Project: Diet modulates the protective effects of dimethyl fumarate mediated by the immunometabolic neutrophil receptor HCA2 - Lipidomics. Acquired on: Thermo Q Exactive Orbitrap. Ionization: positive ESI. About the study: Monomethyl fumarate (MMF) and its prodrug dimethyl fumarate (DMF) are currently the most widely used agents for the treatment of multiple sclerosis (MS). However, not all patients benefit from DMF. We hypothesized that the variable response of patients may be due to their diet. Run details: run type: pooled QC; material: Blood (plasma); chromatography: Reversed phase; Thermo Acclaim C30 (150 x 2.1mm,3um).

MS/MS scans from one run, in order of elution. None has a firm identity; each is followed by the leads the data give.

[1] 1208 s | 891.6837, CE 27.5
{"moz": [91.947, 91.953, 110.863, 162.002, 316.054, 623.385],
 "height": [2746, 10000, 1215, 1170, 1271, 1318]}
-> Best ion formula, uncertain: C55H96KO6+. This ion alone may not settle the call. Some main peaks are unassigned, so the spectrum may be mixed.

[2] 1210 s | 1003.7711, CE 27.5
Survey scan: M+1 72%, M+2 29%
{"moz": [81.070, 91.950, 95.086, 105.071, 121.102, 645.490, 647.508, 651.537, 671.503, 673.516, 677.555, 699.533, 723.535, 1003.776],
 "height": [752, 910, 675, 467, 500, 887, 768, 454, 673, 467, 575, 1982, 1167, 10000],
 "ion": ["C6H9+", "", "C7H11+", "C8H9+", "C9H13+", "", "C43H67O4+", "", "", "C43H70NaO4+", "", "", "", "C65H104NaO6+ (precursor)"]}
-> Best ion formula, uncertain: C65H104NaO6+.

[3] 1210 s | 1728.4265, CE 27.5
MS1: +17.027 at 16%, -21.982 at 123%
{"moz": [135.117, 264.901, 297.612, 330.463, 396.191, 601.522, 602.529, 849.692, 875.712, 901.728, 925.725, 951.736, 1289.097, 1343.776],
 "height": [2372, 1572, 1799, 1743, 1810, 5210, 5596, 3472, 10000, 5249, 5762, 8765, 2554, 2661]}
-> Best ion formula, uncertain: C110H192NaO12+. This ion alone may not settle the call. Some main peaks are unassigned, so the spectrum may be mixed.

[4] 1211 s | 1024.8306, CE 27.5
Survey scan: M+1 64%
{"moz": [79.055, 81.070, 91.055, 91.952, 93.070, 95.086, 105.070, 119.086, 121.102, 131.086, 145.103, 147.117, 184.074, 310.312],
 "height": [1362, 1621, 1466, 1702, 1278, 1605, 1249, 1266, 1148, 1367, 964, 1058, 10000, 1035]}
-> Fragments with one fitting formula: 147.117 C11H15+, 145.103 C11H13+, 131.086 C10H11+, 121.102 C9H13+, 119.086 C9H11+, 105.070 C8H9+, 95.086 C7H11+, 93.070 C7H9+, 91.055 C7H7+, 81.070 C6H9+, 79.055 C6H7+.

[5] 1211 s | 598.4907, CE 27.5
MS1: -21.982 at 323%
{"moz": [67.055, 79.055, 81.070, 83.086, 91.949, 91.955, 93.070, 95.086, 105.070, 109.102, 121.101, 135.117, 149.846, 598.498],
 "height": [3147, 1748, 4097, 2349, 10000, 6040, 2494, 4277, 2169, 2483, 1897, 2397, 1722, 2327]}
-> Best ion formula, uncertain: C39H65O4+. What was isolated is the M+1 isotope of that ion. Estimated probability 0.81.

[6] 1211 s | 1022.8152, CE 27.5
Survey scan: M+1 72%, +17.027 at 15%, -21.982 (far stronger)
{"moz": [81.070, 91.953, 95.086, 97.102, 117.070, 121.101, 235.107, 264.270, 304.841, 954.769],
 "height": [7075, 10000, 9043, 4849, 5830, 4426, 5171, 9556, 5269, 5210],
 "ion": ["C6H9+", "", "C7H11+", "C7H13+", "C9H9+", "C9H13+", "", "C18H34N+", "", "C66H100NO3+"]}
-> Best ion formula, uncertain: C67H108NO6+. This scan alone may not settle the call. Estimated probability 0.77.

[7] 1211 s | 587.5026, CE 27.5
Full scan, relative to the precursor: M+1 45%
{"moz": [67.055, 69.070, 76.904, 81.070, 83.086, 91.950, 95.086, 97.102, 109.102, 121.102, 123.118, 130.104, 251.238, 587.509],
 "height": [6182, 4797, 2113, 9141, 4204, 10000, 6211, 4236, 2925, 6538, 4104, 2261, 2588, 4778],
 "ion": ["C5H7+", "C5H9+", "", "C6H9+", "C6H11+", "", "C7H11+", "C7H13+", "C8H13+", "C9H13+", "C9H15+", "", "C17H31O+", "C38H67O4+ (precursor)"]}
-> Ion formula C38H67O4+; adduct and structure open. This scan alone may not settle the call. Estimated probability 0.95.

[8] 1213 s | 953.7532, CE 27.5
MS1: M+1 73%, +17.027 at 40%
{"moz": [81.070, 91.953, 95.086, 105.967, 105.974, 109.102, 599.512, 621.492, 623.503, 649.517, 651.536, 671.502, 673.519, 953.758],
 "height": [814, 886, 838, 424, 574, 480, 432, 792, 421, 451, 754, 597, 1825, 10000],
 "ion": ["C6H9+", "", "C7H11+", "", "", "C8H13+", "", "", "", "", "", "", "", "C61H102NaO6+ (precursor)"]}
-> Likely formula C61H102O6 ([M+Na]+, ion C61H102NaO6+). Class: Glycerolipids. This scan alone may not settle the call. Estimated probability 0.90.

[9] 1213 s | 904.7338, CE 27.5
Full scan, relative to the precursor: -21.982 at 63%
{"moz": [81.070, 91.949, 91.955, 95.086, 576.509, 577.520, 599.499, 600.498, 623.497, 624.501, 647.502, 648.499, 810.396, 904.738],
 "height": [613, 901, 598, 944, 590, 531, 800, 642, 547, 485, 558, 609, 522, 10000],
 "ion": ["C6H9+", "", "", "C7H11+", "", "", "C37H68NaO4+", "", "C40H65NO4+•", "", "C41H68NaO4+", "C40H67NNaO4+", "", "C56H99NNaO6+ (precursor)"]}
-> Best ion formula, uncertain: C56H99NNaO6+. This ion alone may not settle the call. Estimated probability 0.63.

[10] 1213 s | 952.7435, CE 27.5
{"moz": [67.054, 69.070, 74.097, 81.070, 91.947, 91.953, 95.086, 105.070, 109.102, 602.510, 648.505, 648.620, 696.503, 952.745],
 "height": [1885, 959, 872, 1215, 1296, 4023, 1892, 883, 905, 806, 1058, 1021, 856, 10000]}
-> Fragments with one fitting formula: 109.102 C8H13+, 105.070 C8H9+, 95.086 C7H11+, 81.070 C6H9+, 74.097 C4H12N+, 69.070 C5H9+, 67.054 C5H7+.

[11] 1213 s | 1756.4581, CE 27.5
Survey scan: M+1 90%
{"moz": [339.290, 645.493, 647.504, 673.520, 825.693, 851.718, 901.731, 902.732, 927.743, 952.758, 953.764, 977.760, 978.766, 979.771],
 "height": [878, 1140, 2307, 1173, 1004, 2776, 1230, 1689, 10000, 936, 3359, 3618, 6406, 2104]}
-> Best ion formula, uncertain: C112H196NaO12+. This ion alone may not settle the call. Some main peaks are unassigned, so the spectrum may be mixed.

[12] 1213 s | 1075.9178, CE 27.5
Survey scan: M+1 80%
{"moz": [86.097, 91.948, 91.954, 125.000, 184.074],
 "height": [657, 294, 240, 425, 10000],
 "ion": ["C5H12N+", "", "", "C2H6O4P+", "C5H15NO4P+"]}
-> Tentatively CCCCCC=CCC=CCCCCCCCCCCCC(=O)NC(COP(=O)([O-])OCC[N+](C)(C)C)C(C=CCCCCCCCCCCCCC)OC(=O)CCCCCCCCCC=CCCCCCCCC or a related isomer (C65H123N2O7P, [M+H]+). Estimated probability 0.51.

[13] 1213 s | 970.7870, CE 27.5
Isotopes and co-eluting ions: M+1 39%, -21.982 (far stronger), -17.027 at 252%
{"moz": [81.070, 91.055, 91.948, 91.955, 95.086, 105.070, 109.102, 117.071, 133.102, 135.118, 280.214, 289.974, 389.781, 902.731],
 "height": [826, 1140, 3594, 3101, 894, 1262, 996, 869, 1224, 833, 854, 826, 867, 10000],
 "ion": ["C6H9+", "C7H7+", "", "", "C7H11+", "C8H9+", "C8H13+", "C9H9+", "C10H13+", "C10H15+", "C13H30NO5+", "", "", "C58H96NO6+"]}
-> Best ion formula, uncertain: C63H104NO6+. This scan alone may not settle the call. Estimated probability 0.75.

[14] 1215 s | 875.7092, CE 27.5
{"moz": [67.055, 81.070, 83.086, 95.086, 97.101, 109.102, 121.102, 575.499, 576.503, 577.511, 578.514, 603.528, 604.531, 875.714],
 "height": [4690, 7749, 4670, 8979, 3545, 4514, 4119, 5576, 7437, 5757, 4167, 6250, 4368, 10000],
 "ion": ["C5H7+", "C6H9+", "C6H11+", "C7H11+", "C7H13+", "C8H13+", "C9H13+", "", "", "", "", "", "", "C55H96NaO6+ (precursor)"]}
-> Likely formula C55H96O6 ([M+Na]+, ion C55H96NaO6+). Class: Glycerolipids. This scan alone may not settle the call. Estimated probability 0.86. The spectrum may be mixed.

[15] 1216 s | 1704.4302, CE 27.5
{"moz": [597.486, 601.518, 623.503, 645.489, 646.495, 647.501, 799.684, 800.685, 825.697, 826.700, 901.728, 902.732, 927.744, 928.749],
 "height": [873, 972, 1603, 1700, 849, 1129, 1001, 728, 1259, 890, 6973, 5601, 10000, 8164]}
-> Best ion formula, uncertain: C108H192NaO12+. This ion alone may not settle the call. Some main peaks are unassigned, so the spectrum may be mixed.

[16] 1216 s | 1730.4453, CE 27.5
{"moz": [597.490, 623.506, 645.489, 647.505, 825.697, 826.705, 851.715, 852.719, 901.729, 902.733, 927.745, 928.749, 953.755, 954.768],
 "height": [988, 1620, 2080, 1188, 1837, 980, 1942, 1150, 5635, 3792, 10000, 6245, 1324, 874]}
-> Best ion formula, uncertain: C112H193O12+. This ion alone may not settle the call. Some main peaks are unassigned, so the spectrum may be mixed.

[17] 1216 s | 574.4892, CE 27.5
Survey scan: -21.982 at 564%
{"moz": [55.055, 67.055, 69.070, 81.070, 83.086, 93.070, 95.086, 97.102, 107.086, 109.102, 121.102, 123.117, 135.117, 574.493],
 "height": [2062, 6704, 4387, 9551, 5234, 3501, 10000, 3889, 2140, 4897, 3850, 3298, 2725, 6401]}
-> Fragments with one fitting formula: 135.117 C10H15+, 123.117 C9H15+, 121.102 C9H13+, 109.102 C8H13+, 107.086 C8H11+, 97.102 C7H13+, 95.086 C7H11+, 93.070 C7H9+, 83.086 C6H11+, 81.070 C6H9+, 69.070 C5H9+, 67.055 C5H7+, 55.055 C4H7+.

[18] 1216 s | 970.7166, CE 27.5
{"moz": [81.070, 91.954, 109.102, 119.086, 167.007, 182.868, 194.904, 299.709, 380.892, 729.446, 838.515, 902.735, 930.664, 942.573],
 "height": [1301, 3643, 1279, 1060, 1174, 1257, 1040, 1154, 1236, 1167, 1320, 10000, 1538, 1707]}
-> Fragments with one fitting formula: 119.086 C9H11+, 109.102 C8H13+, 81.070 C6H9+.

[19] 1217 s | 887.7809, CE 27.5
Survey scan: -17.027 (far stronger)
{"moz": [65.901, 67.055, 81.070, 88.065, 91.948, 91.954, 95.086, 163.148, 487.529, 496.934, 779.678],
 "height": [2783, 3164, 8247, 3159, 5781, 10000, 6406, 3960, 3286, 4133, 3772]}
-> Ion formula C55H103N2O6+; adduct and structure open. This ion alone may not settle the call.

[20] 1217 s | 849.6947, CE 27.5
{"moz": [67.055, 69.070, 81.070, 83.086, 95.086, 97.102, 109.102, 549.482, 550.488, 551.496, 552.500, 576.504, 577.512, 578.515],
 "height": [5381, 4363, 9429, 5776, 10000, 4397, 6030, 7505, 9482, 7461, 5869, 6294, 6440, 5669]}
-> Best ion formula, uncertain: C53H94NaO6+. This scan alone may not settle the call. The spectrum may be mixed.

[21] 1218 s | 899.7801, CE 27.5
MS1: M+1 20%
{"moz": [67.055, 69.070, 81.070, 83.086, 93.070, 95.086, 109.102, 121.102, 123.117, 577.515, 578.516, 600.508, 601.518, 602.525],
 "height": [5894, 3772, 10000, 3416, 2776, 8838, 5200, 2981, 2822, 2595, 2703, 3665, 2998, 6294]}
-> Fragments with one fitting formula: 123.117 C9H15+, 121.102 C9H13+, 109.102 C8H13+, 95.086 C7H11+, 93.070 C7H9+, 83.086 C6H11+, 81.070 C6H9+, 69.070 C5H9+, 67.055 C5H7+.

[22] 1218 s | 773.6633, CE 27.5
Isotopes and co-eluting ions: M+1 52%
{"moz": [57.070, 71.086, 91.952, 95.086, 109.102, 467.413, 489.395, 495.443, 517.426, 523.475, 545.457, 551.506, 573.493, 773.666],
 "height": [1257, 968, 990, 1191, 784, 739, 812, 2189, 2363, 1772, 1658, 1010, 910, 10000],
 "ion": ["C4H9+", "C5H11+", "", "C7H11+", "C8H13+", "C29H55O4+", "C29H54NaO4+", "", "C31H58NaO4+", "", "C33H62NaO4+", "", "", "C47H90NaO6+ (precursor)"]}
-> Likely formula C47H90O6 ([M+Na]+, ion C47H90NaO6+). Class: Glycerolipids. Estimated probability 0.86.

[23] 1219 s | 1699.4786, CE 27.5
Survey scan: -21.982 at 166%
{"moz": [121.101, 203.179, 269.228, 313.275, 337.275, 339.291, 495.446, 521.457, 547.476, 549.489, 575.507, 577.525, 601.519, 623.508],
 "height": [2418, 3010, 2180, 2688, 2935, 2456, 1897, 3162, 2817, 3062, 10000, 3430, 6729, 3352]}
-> Best ion formula, uncertain: C108H196NO12+. This ion alone may not settle the call. Some main peaks are unassigned, so the spectrum may be mixed.

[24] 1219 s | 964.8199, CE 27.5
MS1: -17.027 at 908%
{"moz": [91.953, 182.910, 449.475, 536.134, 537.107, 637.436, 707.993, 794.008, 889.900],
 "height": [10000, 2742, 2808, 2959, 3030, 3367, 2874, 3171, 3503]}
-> Best ion formula, uncertain: C62H108NO6+. What was isolated is the M+2 isotope of that ion.

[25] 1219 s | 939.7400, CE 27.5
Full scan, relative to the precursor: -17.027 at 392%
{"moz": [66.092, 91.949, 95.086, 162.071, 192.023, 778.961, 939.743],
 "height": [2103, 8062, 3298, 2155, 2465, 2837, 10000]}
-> Best ion formula, uncertain: C60H100NaO6+. This ion alone may not settle the call. Some main peaks are unassigned, so the spectrum may be mixed.

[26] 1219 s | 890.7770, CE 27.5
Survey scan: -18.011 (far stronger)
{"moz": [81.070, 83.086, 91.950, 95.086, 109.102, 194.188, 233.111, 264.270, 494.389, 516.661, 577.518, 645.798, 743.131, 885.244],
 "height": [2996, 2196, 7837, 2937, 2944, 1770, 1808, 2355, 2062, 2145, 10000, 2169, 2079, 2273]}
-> Fragments with one fitting formula: 109.102 C8H13+, 95.086 C7H11+, 83.086 C6H11+, 81.070 C6H9+.

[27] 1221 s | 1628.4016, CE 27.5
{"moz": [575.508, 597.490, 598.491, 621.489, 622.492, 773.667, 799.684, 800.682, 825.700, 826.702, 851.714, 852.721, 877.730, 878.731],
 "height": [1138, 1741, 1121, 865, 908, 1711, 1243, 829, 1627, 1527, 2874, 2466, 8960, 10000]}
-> Best ion formula, uncertain: C102H188NaO12+. This ion alone may not settle the call. Some main peaks are unassigned, so the spectrum may be mixed.

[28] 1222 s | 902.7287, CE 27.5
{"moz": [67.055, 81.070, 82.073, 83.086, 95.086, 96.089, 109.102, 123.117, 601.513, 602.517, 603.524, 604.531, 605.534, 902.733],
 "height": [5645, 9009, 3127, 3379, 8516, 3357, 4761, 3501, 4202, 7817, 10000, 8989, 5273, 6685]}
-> Best ion formula, uncertain: C57H98NaO6+. Class: Glycerolipids. What was isolated is the M+1 isotope of that ion. Estimated probability 0.84. The spectrum may be mixed.

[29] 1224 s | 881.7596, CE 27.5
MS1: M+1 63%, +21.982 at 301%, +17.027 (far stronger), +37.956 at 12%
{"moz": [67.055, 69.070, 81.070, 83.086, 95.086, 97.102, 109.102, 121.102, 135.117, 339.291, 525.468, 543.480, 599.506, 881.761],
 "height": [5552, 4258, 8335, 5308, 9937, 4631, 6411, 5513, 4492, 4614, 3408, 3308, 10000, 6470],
 "ion": ["C5H7+", "C5H9+", "C6H9+", "C6H11+", "C7H11+", "C7H13+", "C8H13+", "C9H13+", "C10H15+", "C21H39O3+", "C36H61O2+", "C36H63O3+", "C39H67O4+", "C57H101O6+ (precursor)"]}
-> Best ion formula, uncertain: C57H101O6+.
